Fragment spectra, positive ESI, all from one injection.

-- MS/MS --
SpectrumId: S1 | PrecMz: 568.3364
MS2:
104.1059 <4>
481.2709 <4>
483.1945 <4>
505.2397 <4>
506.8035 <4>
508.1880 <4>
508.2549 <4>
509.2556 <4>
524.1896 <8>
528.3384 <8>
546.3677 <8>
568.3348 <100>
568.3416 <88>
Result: Tentative composition C28H52NNaO7P+. Another ion of the same compound would help confirm this. Eluted at 158 s.

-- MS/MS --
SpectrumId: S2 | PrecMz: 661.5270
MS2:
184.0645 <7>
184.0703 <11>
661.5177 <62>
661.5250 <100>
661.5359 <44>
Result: Tentative composition C36H74N2O6P+. This scan alone may not settle the call. Eluted at 411 s.

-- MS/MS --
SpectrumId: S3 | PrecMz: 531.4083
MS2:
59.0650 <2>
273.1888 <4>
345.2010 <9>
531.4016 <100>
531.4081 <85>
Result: Tentative composition C30H59O5S+. This scan alone may not settle the call. Eluted at 440 s.

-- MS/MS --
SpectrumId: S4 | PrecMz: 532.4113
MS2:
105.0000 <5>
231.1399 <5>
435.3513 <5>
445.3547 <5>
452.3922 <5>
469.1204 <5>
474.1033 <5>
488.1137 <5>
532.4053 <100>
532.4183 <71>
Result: Tentative composition C30H59O5S+. What was isolated is the M+1 isotope of that ion. Eluted at 444 s.

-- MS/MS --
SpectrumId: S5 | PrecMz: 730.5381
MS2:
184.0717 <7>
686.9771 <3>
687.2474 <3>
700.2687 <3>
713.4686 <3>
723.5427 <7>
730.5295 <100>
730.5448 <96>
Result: Likely formula C40H76NO8P ([M+H]+, ion C40H77NO8P+). Eluted at 456 s.

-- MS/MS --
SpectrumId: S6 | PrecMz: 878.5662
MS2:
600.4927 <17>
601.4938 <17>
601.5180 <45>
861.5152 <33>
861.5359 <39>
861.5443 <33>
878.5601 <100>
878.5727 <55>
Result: Tentative composition C50H82NNaO8P+. Another ion of the same compound would help confirm this. Eluted at 457 s.
Assigned peaks: 878.5727 C50H82NNaO8P+ precursor | 878.5601 C50H82NNaO8P+ precursor | 861.5443 C50H79NaO8P+ | 861.5359 C50H79NaO8P+

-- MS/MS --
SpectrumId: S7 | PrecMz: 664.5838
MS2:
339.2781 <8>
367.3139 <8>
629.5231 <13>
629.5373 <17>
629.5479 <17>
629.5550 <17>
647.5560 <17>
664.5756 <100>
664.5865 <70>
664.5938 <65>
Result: Tentative composition C41H78NO5+. This scan alone may not settle the call. Eluted at 837 s.

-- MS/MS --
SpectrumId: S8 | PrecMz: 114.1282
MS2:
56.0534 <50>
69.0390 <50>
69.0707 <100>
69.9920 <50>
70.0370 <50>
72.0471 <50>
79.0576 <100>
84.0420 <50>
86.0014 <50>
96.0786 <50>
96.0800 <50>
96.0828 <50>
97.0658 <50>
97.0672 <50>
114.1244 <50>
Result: Tentative composition C7H16N+. Eluted at 1099 s.

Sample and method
Source: Homo sapiens
Preparation in this study: Plasma lipid extraction; UPLC (ACQUITY H-Class) coupled to TripleTOF 5600 mass spectrometer.
Sample: material: plasma; clinical group: healthy control
Dataset: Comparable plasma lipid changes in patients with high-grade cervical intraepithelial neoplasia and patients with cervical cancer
Keywords: Cervical cancer, Lipid metabolism
Repository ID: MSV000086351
